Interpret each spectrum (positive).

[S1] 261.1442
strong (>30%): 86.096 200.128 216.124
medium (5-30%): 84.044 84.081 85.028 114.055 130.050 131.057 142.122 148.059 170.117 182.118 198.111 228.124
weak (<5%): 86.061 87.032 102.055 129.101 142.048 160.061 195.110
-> C11H21N2O5+; most likely C11H20N2O5 as [M+H]+. No structure assigned. Class: Carboxylic acids and derivatives. RT 57 s.
Assigned peaks: 216.124 C10H18NO4+ | 200.128 C10H18NO3+ | 182.118 C10H16NO2+ | 170.117 C9H16NO2+ | 142.122 C8H16NO+ | 130.050 C5H8NO3+ | 114.055 C5H8NO2+ | 102.055 C4H8NO2+ | 86.096 C5H12N+ | 85.028 C4H5O2+ | 84.081 C5H10N+ | 84.044 C4H6NO+

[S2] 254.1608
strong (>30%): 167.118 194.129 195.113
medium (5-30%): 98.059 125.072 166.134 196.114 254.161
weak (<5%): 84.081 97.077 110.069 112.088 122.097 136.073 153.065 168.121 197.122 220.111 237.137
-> [M+H]+ of C11H19N5O2; a weak lead is Verpacamide A, NC(N)=NCCCC1NC(=O)C2CCCN2C1=O or something close to it. Class: Carboxylic acids and derivatives. RT 57 s.
Structure candidates for C11H19N5O2 [M+H]+, most likely first: Verpacamide A, NC(N)=NCCCC1NC(=O)C2CCCN2C1=O, p=58% | something else, p=42%
Assigned peaks: 254.161 C11H20N5O2+ precursor | 195.113 C10H15N2O2+ | 194.129 C10H16N3O+ | 167.118 C9H15N2O+ | 166.134 C9H16N3+ | 125.072 C6H9N2O+ | 98.059 C5H8NO+

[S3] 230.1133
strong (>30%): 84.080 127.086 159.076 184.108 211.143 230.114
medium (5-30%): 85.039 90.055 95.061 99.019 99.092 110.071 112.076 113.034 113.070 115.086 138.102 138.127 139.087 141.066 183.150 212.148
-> C9H16N3O4+; most likely C9H15N3O4 as [M+H]+. No structure assigned. RT 58 s.
Structure candidates for C9H15N3O4 [M+H]+, most likely first: C=C(NC(=O)C(C)N)C(=O)NC(C)C(=O)O (in silico), p=10% | something else, p=90%
Assigned peaks: 230.114 C9H16N3O4+ precursor | 184.108 C8H14N3O2+ | 159.076 C6H11N2O3+ | 141.066 C6H9N2O2+ | 139.087 C7H11N2O+ | 138.102 C7H12N3+ | 127.086 C6H11N2O+ | 113.070 C5H9N2O+ | 113.034 C4H5N2O2+ | 112.076 C6H10NO+ | 110.071 C5H8N3+ | 99.092 C5H11N2+ | 99.019 C3H3N2O2+ | 95.061 C5H7N2+ | 90.055 C3H8NO2+ | 85.039 C3H5N2O+ | 84.080 C5H10N+

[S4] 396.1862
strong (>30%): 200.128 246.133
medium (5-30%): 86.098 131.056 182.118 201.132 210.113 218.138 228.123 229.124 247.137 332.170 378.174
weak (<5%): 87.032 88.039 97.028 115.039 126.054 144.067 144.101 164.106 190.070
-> C16H30NO10+; most likely C16H29NO10 as [M+H]+. No structure assigned. RT 58 s.
Assigned peaks: 378.174 C16H28NO9+ | 332.170 C15H26NO7+ | 246.133 C11H20NO5+ | 228.123 C11H18NO4+ | 218.138 C10H20NO4+ | 210.113 C11H16NO3+ | 200.128 C10H18NO3+ | 182.118 C10H16NO2+ | 144.101 C7H14NO2+ | 115.039 C5H7O3+

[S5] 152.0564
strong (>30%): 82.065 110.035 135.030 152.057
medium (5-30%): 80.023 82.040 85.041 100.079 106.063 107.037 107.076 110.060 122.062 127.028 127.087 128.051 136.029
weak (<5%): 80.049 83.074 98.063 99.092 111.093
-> The ion is C5H6N5O+. This scan alone may not settle the call. RT 59 s.
Assigned peaks: 152.057 C5H6N5O+ precursor | 135.030 C5H3N4O+ | 110.035 C4H4N3O+ | 82.040 C3H4N3+

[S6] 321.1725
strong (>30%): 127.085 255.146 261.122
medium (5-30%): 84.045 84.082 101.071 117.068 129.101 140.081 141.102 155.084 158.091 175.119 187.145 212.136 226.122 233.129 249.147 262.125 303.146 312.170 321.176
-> Low-mass fragments fit 140.081 C6H10N3O+, 101.071 C4H9N2O+, 84.045 C4H6NO+. Formula: undetermined. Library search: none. RT 59 s.

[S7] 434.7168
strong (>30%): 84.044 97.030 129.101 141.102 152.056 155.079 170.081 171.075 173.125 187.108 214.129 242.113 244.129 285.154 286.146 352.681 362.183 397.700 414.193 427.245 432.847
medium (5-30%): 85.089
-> Low-mass fragments fit 84.044 C4H6NO+. Formula: undetermined. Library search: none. RT 60 s.

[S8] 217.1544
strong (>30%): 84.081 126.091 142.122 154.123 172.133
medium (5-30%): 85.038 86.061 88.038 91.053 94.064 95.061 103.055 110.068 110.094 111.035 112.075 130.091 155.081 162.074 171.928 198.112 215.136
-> Tentative composition C10H21N2O3+. Class: Carboxylic acids and derivatives. RT 61 s.
Assigned peaks: 172.133 C9H18NO2+ | 155.081 C7H11N2O2+ | 154.123 C9H16NO+ | 142.122 C8H16NO+ | 126.091 C7H12NO+ | 112.075 C6H10NO+ | 103.055 C8H7+ | 95.061 C5H7N2+ | 84.081 C5H10N+

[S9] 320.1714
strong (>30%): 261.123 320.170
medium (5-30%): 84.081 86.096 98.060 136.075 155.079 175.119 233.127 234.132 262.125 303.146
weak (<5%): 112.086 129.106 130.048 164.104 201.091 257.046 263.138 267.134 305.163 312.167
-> Tentative composition C15H22N5O3+. RT 62 s.
Structure candidates for C15H21N5O3 [M+H]+, most likely first: N=C(N)NCCCC1NC(=O)C(Cc2ccc(O)cc2)NC1=O, p=31% | something else, p=69%
Assigned peaks: 320.170 C15H22N5O3+ precursor | 303.146 C15H19N4O3+ | 261.123 C14H17N2O3+ | 175.119 C6H15N4O2+ | 112.086 C5H10N3+ | 98.060 C5H8NO+ | 86.096 C5H12N+ | 84.081 C5H10N+

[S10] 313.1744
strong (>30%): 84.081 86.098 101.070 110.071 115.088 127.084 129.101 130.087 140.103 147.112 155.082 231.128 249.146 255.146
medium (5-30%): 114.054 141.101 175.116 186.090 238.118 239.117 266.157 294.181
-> Low-mass fragments fit 147.112 C6H15N2O2+, 130.087 C6H12NO2+, 114.054 C5H8NO2+, 110.071 C5H8N3+, 84.081 C5H10N+. Formula: undetermined. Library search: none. RT 62 s.

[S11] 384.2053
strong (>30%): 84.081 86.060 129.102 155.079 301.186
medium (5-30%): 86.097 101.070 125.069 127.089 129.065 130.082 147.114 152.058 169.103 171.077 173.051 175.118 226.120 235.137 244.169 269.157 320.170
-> Low-mass fragments fit 129.065 C5H9N2O2+, 86.097 C5H12N+, 86.060 C4H8NO+, 84.081 C5H10N+. Formula: undetermined. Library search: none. RT 62 s.

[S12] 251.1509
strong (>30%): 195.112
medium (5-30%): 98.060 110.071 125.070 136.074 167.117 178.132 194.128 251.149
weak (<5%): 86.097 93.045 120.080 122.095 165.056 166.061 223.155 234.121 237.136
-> C12H19N4O2+; most likely C12H18N4O2 as [M+H]+. No structure assigned. RT 63 s.
Structure candidates for C12H18N4O2 [M+H]+, most likely first: Cyclo(histidyl-leucyl), CC(C)CC1NC(=O)C(Cc2cnc[nH]2)NC1=O, p=37% | something else, p=63%
Assigned peaks: 251.149 C12H19N4O2+ precursor | 195.112 C10H15N2O2+ | 194.128 C10H16N3O+ | 167.117 C9H15N2O+ | 166.061 C7H8N3O2+ | 125.070 C6H9N2O+ | 110.071 C5H8N3+ | 98.060 C5H8NO+

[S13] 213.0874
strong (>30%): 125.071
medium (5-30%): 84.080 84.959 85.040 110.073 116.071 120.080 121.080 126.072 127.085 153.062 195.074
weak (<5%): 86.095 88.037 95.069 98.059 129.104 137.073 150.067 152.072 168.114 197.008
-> C9H13N2O4+; most likely C9H12N2O4 as [M+H]+. No structure assigned. This scan alone may not settle the call. RT 64 s.
Structure candidates for C9H12N2O4 [M+H]+, most likely first: O=C(O)CC1NC(=O)C2CCCN2C1=O, p=16% | something else, p=84%
Assigned peaks: 125.071 C6H9N2O+ | 120.080 C8H10N+ | 116.071 C5H10NO2+ | 98.059 C5H8NO+ | 85.040 C3H5N2O+ | 84.080 C5H10N+

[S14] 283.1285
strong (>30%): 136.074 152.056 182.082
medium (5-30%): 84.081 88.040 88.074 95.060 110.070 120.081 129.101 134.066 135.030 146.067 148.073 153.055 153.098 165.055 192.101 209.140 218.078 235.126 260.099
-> C13H19N2O5+; most likely C13H18N2O5 as [M+H]+. No structure assigned. Class: Carboxylic acids and derivatives. This scan alone may not settle the call. RT 64 s.
Structure candidates for C13H18N2O5 [M+H]+, most likely first: Thr-Tyr, CC(O)C(N)C(=O)NC(Cc1ccc(O)cc1)C(=O)O, p=17% | something else, p=83%
Assigned peaks: 209.140 C12H19NO2+• | 192.101 C11H14NO2+ | 182.082 C9H12NO3+ | 165.055 C9H9O3+ | 153.055 C8H9O3+ | 152.056 C4H10NO5+ | 120.081 C8H10N+ | 95.060 C5H7N2+ | 88.040 C3H6NO2+ | 84.081 C5H10N+

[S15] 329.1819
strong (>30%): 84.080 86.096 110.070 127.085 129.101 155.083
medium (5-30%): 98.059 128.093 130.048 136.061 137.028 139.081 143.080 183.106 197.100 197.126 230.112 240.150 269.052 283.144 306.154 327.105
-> Tentative composition C14H25N4O5+. This scan alone may not settle the call. RT 64 s.

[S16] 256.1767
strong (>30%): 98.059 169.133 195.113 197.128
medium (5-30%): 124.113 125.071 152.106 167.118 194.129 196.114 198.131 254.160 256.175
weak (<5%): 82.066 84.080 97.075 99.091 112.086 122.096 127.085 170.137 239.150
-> Tentative composition C11H22N5O2+. Class: Carboxylic acids and derivatives. RT 64 s.
Structure candidates for C11H21N5O2 [M+H]+, most likely first: CC(C)C1NC(=O)C(CCCNC(=N)N)NC1=O (in silico), p=16% | something else, p=84%
Assigned peaks: 256.175 C11H22N5O2+ precursor | 197.128 C10H17N2O2+ | 195.113 C10H15N2O2+ | 194.129 C10H16N3O+ | 169.133 C9H17N2O+ | 167.118 C9H15N2O+ | 152.106 C9H14NO+ | 125.071 C6H9N2O+ | 124.113 C8H14N+ | 122.096 C8H12N+ | 98.059 C5H8NO+ | 84.080 C5H10N+ | 82.066 C5H8N+

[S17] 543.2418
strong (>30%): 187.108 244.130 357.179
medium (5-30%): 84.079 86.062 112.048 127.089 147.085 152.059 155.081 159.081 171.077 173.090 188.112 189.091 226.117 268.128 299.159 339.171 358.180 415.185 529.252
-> C22H35N6O10+; most likely C22H34N6O10 as [M+H]+. No structure assigned. This scan alone may not settle the call. RT 65 s.
Assigned peaks: 339.171 C20H23N2O3+ | 244.130 C10H18N3O4+ | 189.091 C12H13O2+ | 187.108 C8H15N2O3+ | 159.081 C11H11O+ | 155.081 C7H11N2O2+ | 152.059 C7H8N2O2+•

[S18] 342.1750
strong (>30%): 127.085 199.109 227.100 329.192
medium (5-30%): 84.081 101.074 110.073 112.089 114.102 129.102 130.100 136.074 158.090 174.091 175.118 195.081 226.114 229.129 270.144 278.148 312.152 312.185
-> Low-mass fragments fit 114.102 C5H12N3+, 84.081 C5H10N+. Formula: undetermined. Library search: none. RT 65 s.

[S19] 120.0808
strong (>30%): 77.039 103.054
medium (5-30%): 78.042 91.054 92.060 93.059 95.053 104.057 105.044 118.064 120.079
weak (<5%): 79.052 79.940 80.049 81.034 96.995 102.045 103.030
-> The ion is C8H10N+. This scan alone may not settle the call. RT 66 s.
Assigned peaks: 120.079 C8H10N+ precursor | 103.054 C8H7+ | 91.054 C7H7+ | 77.039 C6H5+

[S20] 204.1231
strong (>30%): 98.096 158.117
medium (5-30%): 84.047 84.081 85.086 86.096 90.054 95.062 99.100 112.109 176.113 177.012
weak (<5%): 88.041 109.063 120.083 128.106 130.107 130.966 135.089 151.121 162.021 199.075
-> The ion is C9H18NO4+. This scan alone may not settle the call. RT 66 s.
Assigned peaks: 158.117 C8H16NO2+ | 98.096 C6H12N+ | 90.054 C3H8NO2+ | 86.096 C5H12N+ | 84.081 C5H10N+

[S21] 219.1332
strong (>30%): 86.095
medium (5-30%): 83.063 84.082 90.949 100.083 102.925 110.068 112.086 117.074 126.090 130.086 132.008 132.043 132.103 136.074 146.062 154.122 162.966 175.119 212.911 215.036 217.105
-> The ion is C9H19N2O4+. This scan alone may not settle the call. RT 66 s.

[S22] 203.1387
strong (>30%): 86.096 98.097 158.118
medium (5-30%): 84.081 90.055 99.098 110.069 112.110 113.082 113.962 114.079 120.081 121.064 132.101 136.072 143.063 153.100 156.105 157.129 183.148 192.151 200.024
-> C9H19N2O3+; most likely C9H18N2O3 as [M+H]+. No structure assigned. RT 69 s.
Assigned peaks: 158.118 C8H16NO2+ | 121.064 C8H9O+ | 120.081 C8H10N+ | 98.097 C6H12N+ | 90.055 C3H8NO2+ | 86.096 C5H12N+ | 84.081 C5H10N+

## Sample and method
MS platform: maXis
Study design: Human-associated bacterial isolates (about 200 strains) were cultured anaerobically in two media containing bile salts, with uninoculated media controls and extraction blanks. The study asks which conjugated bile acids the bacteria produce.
Sample metadata: medium: fecal culture medium with bile salts; strain: Lactobacillus gasseri EX336960VC15; run type: medium control; time: 72 h anaerobic incubation; method: polar C18 reverse phase, positive ESI, maXis Q-ToF; extract: methanol
Data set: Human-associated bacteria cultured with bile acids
